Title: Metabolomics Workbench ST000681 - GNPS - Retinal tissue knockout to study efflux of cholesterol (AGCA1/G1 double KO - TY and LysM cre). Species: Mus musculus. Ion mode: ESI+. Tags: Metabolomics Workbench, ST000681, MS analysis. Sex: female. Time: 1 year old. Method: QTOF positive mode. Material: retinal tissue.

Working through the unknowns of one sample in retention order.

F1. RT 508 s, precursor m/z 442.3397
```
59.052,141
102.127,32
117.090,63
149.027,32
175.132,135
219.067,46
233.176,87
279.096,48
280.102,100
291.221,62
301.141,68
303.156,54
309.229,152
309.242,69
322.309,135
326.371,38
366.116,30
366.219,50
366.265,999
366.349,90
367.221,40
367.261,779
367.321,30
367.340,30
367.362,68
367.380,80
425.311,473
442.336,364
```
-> Tentative composition C21H48NO8+. A better scan would help confirm this.

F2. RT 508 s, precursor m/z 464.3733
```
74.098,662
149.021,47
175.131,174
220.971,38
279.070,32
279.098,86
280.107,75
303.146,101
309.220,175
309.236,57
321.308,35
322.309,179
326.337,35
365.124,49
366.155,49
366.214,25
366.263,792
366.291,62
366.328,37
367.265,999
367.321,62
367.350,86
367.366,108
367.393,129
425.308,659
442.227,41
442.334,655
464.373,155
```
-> Tentative composition C28H50NO4+. A better scan would help confirm this. Some main peaks are unassigned, so the spectrum may be mixed.

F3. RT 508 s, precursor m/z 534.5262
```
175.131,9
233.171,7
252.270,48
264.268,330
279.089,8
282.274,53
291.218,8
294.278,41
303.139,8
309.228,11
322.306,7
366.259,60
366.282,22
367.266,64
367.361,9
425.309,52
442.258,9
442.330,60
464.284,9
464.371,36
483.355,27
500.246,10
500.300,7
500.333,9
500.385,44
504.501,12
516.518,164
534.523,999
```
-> Main product ions: 294.278 C19H36NO+, 264.268 C18H34N+. Tentative composition C35H68NO2+.

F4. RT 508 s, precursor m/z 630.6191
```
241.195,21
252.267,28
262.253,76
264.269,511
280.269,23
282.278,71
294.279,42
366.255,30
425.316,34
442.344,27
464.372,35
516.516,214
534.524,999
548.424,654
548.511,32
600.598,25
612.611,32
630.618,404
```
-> Tentative composition C42H80NO2+. Confidence 0.74.

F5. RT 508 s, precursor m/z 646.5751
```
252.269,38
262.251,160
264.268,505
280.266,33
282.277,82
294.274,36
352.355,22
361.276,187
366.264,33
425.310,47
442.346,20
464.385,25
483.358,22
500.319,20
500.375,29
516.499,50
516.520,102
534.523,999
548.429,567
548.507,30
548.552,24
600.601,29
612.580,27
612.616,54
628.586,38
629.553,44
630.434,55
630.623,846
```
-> Tentative composition C41H76NO4+. A better scan would help confirm this.

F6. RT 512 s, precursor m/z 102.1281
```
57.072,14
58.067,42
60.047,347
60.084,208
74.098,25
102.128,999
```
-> Tentative composition C6H16N+.

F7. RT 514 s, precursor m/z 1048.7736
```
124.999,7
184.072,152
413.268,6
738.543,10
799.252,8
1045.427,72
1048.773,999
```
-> Assigned ions: 184.072 C5H15NO4P+, 124.999 C2H6O4P+. Tentative composition C64H107NO8P+. Confidence 0.52.

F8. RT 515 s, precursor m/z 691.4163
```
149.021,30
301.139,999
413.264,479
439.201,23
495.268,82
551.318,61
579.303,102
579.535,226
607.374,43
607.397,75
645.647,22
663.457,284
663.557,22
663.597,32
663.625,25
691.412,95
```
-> Fragment formulas: 495.268 C28H40NaO6+, 413.264 C24H38NaO4+, 301.139 C16H22NaO4+. Ion C40H60NaO8+, likely [M+Na]+ of C40H60O8; structure open. Likely class: Benzene and substituted derivatives. Confidence 0.77.
Possible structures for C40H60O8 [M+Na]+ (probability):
- CCC(C)C(=O)c1c(O)c(CC=C(C)C)c(O)c(C(CCCCC(C)C)c2c(O)c(CC=C(C)C)c(O)c(C(O)C(C)CC)c2O)c1O (in silico) 0.16
- other 0.84

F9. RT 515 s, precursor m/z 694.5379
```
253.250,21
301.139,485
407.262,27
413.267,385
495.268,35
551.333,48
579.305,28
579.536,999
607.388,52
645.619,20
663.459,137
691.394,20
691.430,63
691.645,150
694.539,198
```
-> Assigned ions: 413.267 C19H42O7P+, 301.139 C11H26O7P+. Composition C37H77NO8P+; not identified further.

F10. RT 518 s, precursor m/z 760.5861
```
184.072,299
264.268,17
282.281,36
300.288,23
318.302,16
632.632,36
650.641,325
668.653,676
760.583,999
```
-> Tentative composition C42H83NO8P+.

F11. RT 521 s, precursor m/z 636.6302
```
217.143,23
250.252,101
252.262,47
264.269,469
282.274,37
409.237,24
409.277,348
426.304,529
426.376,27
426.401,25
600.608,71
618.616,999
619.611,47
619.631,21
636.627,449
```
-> Ion C41H82NO3+, likely [M+H]+ of C41H81NO3; structure open. A better scan would help confirm this. Confidence 0.89.

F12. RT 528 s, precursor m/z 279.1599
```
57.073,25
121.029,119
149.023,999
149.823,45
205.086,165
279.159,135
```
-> [M+H]+ of C16H22O4; probably Dibutyl phthalate, CCCCOC(=O)c1ccccc1C(=O)OCCCC or a near isomer. Likely class: Benzene and substituted derivatives. Confidence 0.79.
Possible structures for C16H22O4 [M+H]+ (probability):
- Dibutyl phthalate, CCCCOC(=O)c1ccccc1C(=O)OCCCC 0.79
- Diisobutyl phthalate, CC(C)COC(=O)c1ccccc1C(=O)OCC(C)C 0.07
- other 0.14

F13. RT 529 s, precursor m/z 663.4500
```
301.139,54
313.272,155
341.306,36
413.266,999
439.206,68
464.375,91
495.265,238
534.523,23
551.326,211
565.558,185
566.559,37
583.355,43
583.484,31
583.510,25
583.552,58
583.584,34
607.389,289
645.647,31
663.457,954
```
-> Tentative composition C42H64O4P+. A better scan would help confirm this.

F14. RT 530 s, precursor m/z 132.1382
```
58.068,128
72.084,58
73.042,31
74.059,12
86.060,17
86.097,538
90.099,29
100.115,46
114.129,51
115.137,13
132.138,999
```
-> Tentative composition C7H18NO+. The call may need more than this one scan.

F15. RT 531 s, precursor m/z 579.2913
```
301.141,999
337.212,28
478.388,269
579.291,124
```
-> Tentative composition C32H44NaO8+. Confidence 0.81.
